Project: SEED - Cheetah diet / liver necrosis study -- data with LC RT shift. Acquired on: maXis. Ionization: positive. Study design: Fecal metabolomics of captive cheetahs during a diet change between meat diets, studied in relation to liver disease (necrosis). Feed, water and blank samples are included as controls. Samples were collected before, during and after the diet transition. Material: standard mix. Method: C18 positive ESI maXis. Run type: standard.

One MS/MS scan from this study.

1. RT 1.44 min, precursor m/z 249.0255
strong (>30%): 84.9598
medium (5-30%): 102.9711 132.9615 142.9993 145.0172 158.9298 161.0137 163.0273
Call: Reads as inorganic or metal-containing ion. (p = 0.65)
